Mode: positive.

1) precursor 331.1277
BIG PEAKS (33-100%): m/z 108.0826 313.1175 [C17H17N2O4+ (loss of H2O)]
MID-SIZE PEAKS (8-33%): m/z 131.0899 182.0785 194.0799 [C10H12NO3+] 197.1072 [C13H13N2+] 201.0641 [C11H9N2O2+] 225.1065 239.0799 [C14H11N2O2+ (loss of C3H8O3)] 240.0918 242.1052 [C14H14N2O2+•] 250.2184 253.0936 [C12H15NO5+•] 295.1044 [C17H15N2O3+ (loss of 2 H2O)] 311.0673 314.1300 331.1251 [precursor]
SMALL PEAKS (0-8%): m/z 107.0749
-> Ion formula probably C17H19N2O5+. Retention time: 3.7 min.

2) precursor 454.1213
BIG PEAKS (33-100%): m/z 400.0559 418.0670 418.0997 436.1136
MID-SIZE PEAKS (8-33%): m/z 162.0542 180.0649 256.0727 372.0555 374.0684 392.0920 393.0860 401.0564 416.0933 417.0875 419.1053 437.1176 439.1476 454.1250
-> Losses from the precursor: H2O to 436.1136, 2 H2O to 418.0997. No confident formula. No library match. Retention time: 3.7 min.

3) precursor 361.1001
BIG PEAKS (33-100%): m/z 162.0555 [C9H8NO2+] 180.0655 [C9H10NO3+]
MID-SIZE PEAKS (8-33%): m/z 134.0618 136.0355 153.0419 163.0551 181.0673
SMALL PEAKS (0-8%): m/z 80.0515 106.0644 [C7H8N+] 107.0705 135.0294 [C4H7O5+] 158.0992 179.0960 228.1029 241.0909 244.1175 295.1021 311.0937
-> Ion C17H17N2O7+, likely [M+H]+ of C17H16N2O7; structure open. Retention time: 3.7 min.

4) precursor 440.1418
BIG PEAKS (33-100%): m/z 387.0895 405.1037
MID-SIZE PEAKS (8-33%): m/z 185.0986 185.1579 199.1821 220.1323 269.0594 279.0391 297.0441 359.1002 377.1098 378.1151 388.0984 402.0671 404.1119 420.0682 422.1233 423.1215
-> Ion formula probably C22H22N3O7+. This scan alone may not settle the call. Some main peaks are unassigned, so the spectrum may be mixed. Retention time: 3.7 min.

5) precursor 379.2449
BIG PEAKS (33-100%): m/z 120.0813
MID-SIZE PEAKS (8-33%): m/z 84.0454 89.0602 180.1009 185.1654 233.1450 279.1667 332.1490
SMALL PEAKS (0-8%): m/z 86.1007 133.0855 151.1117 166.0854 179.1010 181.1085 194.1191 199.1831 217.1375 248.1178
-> Fragments with one fitting formula: 151.1117 C10H15O+, 120.0813 C8H10N+, 89.0602 C4H9O2+. Commonly read as 120.0813 (phenylalanine immonium), though other structures fit. No confident formula. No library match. Retention time: 3.8 min.

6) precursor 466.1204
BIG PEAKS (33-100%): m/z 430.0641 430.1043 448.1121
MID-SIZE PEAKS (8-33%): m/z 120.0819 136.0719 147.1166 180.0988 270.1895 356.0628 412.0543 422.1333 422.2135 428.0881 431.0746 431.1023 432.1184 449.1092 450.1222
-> Losses from the precursor: H2O to 448.1121, CO2 to 422.1333. Fragments with one fitting formula: 147.1166 C11H15+. No confident formula. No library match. Retention time: 3.8 min.

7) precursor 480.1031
BIG PEAKS (33-100%): m/z 426.0735 [C22H17ClNO6+ (loss of 3 H2O)] 444.0848 [C22H19ClNO7+ (loss of 2 H2O)] 446.0966 462.0945 [C22H21ClNO8+ (loss of H2O)]
MID-SIZE PEAKS (8-33%): m/z 89.0601 [C4H9O2+] 120.0791 [C8H10N+] 136.0747 [C8H10NO+] 146.0263 164.0352 166.0522 199.1817 284.1281 [C17H18NO3+] 370.0885 427.0776 428.0806 445.0872 463.0931 464.1072
-> Ion formula probably C22H23ClNO9+. Retention time: 3.8 min.

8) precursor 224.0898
BIG PEAKS (33-100%): m/z 108.0454 136.0392 [C7H6NO2+ (loss of C4H8O2)]
MID-SIZE PEAKS (8-33%): m/z 80.0500 [C5H6N+] 92.0497 [C6H6N+] 109.0488 110.0587 [C6H8NO+] 206.0811 [C11H12NO3+ (loss of H2O)]
SMALL PEAKS (0-8%): m/z 109.0294 120.0784 126.0533 [C6H8NO2+ (loss of C5H6O2)] 154.0531
-> Ion C11H14NO4+, likely [M+H]+ of C11H13NO4; structure open. Class: Benzene and substituted derivatives. Retention time: 3.8 min.
Ranked candidates for C11H13NO4 [M+H]+: 0.48 5-(butanoylamino)-2-hydroxybenzoic acid, CCCC(=O)Nc1ccc(O)c(C(=O)O)c1; 0.06 2-hydroxy-5-(2-methylpropanoylamino)benzoic acid, CC(C)C(=O)Nc1ccc(O)c(C(=O)O)c1; 0.46 not listed

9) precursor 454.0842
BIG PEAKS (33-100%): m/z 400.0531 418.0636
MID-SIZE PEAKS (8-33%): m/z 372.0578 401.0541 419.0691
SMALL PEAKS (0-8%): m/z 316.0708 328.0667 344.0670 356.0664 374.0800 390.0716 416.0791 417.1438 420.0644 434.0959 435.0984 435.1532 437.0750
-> Losses from the precursor: 2 H2O to 418.0636, 3 H2O to 400.0531. No confident formula. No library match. Retention time: 3.8 min.

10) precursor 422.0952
BIG PEAKS (33-100%): m/z 386.0735 [C21H12N3O5+ (loss of 2 H2O)] 404.0830 [C21H14N3O6+ (loss of H2O)]
MID-SIZE PEAKS (8-33%): m/z 358.0759 387.0728 388.0869 405.0858 406.1004 422.0962 [precursor]
SMALL PEAKS (0-8%): m/z 120.0787 151.0441 154.0492 [C7H8NO3+] 180.0981 193.0894 203.0777 241.1315 267.1153 287.0984 330.0860 [C19H12N3O3+ (loss of C2H4O4)]
-> Ion formula probably C21H16N3O7+. Retention time: 3.8 min.

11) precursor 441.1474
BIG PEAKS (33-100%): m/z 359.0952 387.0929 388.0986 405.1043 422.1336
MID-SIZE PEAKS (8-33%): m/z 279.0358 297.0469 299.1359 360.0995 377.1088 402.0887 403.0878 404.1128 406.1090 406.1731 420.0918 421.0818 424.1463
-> Tentative formulas, best first: C19H25N2O10+, score 0.12. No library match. Retention time: 3.9 min.

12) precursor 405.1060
BIG PEAKS (33-100%): m/z 369.0865 [C22H13N2O4+ (loss of 2 H2O)] 387.0938 [C22H15N2O5+ (loss of H2O)]
MID-SIZE PEAKS (8-33%): m/z 120.0832 162.0942 176.0720 180.1002 181.1019 197.1264 205.1396 313.1074 318.0912 325.0959 [C21H13N2O2+ (loss of CH4O4)] 341.0868 [C18H15NO6+•] 343.1085 [C21H15N2O3+ (loss of CH2O3)] 353.0803 359.1005 [C21H15N2O4+ (loss of CH2O2)] 370.0835 388.0939
-> Ion formula probably C22H17N2O6+. Retention time: 3.9 min.

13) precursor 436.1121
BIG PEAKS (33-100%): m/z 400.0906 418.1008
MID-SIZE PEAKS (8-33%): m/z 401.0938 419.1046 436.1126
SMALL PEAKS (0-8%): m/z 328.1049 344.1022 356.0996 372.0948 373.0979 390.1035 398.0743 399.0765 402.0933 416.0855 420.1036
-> Losses from the precursor: H2O to 418.1008, 2 H2O to 400.0906. No confident formula. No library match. Retention time: 3.9 min.

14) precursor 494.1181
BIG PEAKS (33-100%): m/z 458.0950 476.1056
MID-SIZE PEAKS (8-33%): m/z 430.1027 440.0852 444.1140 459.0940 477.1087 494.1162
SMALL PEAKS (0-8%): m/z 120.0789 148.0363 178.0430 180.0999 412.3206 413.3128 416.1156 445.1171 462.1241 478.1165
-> Losses from the precursor: 3 H2O to 440.0852, CH2O2 + H2O to 430.1027. No confident formula. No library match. Retention time: 3.9 min.

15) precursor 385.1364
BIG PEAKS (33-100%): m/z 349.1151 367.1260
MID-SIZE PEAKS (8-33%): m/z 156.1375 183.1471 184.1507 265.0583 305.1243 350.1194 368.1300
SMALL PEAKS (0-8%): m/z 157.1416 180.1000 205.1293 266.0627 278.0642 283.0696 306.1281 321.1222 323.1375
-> Losses from the precursor: H2O to 367.1260, 2 H2O to 349.1151. Tentative formulas, best first: C18H20F3N2O4+, score 0.42; C18H22N2NaO6+, score 0.10. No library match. Retention time: 3.9 min.

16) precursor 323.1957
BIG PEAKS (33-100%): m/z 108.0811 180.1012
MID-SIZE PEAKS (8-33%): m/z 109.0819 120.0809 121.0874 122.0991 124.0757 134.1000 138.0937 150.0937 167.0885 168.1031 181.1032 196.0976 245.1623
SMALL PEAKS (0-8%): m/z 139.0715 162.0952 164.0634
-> Fragments with one fitting formula: 120.0809 C8H10N+, 108.0811 C7H10N+. Commonly read as 120.0809 (phenylalanine immonium), though other structures fit. Tentative formulas, best first: C17H27N2O4+, score 0.15. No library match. Retention time: 4.0 min.

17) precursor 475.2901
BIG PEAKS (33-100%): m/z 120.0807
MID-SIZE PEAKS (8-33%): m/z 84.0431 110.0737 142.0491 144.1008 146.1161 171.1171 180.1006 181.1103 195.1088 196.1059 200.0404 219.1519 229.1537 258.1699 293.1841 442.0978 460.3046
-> Fragments with one fitting formula: 171.1171 C13H15+, 142.0491 C6H8NO3+, 120.0807 C8H10N+. Commonly read as 120.0807 (phenylalanine immonium), though other structures fit. No confident formula. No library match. Retention time: 4.0 min.

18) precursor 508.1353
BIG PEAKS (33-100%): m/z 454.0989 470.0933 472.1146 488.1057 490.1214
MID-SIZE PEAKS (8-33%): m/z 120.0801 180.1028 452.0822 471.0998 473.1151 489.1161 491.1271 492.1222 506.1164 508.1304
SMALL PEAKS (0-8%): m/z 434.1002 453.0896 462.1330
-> Losses from the precursor: 2 H2O to 472.1146. Fragments with one fitting formula: 120.0801 C8H10N+. No confident formula. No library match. Retention time: 4.0 min.

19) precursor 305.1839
BIG PEAKS (33-100%): m/z 120.0799 [C8H10N+] 138.0916 [C8H12NO+] 180.1008 [C10H14NO2+]
MID-SIZE PEAKS (8-33%): m/z 95.0852 [C7H11+] 108.0810 [C7H10N+] 121.0877 [C8H11N+•] 122.0941 124.0751 [C7H10NO+] 134.0979 166.0866 [C9H12NO2+] 181.1042 245.1667
SMALL PEAKS (0-8%): m/z 106.0682 110.0946 158.0931 162.0905 [C10H12NO+] 217.1693 [C14H21N2+ (loss of C3H4O3)] 232.1394
-> Ion formula probably C17H25N2O3+. Retention time: 4.0 min.

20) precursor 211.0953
BIG PEAKS (33-100%): m/z 105.0338 [C7H5O+]
MID-SIZE PEAKS (8-33%): m/z 77.0403 149.0604
SMALL PEAKS (0-8%): m/z 78.0427 104.0549 105.0725 106.0365 117.0739 136.0767
-> Ion formula probably C11H15O4+. The call may need more than this one scan. Retention time: 4.0 min.
Ranked candidates for C11H14O4 [M+H]+: 0.46 2-(2-Hydroxyethoxy)ethyl benzoate, O=C(OCCOCCO)c1ccccc1; 0.54 not listed

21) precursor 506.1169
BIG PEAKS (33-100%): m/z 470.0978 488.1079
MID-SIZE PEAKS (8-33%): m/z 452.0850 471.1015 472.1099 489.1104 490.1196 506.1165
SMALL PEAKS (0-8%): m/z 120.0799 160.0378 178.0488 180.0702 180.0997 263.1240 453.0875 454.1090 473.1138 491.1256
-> Losses from the precursor: H2O to 488.1079, 2 H2O to 470.0978, 3 H2O to 452.0850. No confident formula. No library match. Retention time: 4.0 min.

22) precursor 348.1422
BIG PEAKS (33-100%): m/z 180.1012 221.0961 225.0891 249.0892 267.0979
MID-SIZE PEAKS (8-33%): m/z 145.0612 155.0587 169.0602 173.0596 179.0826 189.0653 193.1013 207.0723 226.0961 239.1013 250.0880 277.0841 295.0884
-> Composition C18H22NO6+; not identified further. Retention time: 4.1 min.

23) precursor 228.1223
BIG PEAKS (33-100%): m/z 105.0340 [C7H5O+]
MID-SIZE PEAKS (8-33%): m/z 93.0725 106.0383 149.0604
SMALL PEAKS (0-8%): m/z 92.0614 105.0684 [C8H9+] 106.0634 120.0635 123.0817 145.0740 147.0448 179.0799 187.0341
-> Ion formula probably C11H18NO4+. The call may need more than this one scan. Retention time: 4.1 min.
Ranked candidates for C11H14O4 [M+NH4]+: 0.44 2-(2-Hydroxyethoxy)ethyl benzoate, O=C(OCCOCCO)c1ccccc1; 0.56 not listed

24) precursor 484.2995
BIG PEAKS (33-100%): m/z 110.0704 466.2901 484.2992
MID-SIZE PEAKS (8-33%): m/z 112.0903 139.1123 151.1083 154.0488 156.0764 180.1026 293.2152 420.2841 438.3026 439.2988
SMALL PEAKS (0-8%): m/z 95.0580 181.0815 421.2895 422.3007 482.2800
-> Losses from the precursor: H2O to 466.2901, CH2O2 + H2O to 420.2841. Fragments with one fitting formula: 139.1123 C9H15O+. No confident formula. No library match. Retention time: 4.1 min.

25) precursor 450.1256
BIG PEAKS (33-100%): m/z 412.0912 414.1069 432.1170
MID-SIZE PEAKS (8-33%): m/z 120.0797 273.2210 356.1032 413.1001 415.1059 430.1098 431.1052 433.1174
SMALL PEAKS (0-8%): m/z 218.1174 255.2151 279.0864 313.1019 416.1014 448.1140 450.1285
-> Losses from the precursor: H2O to 432.1170, 2 H2O to 414.1069. Tentative formulas, best first: C23H20N3O7+, score 0.24; C21H19F3N3O5+, score 0.21. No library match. Retention time: 4.2 min.

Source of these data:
Acquired on: maXis
Study design: Fecal sample LC-MS/MS data from patients with varying inflammatory bowel disease severity.
Run type: blank
Study: IBD Severity
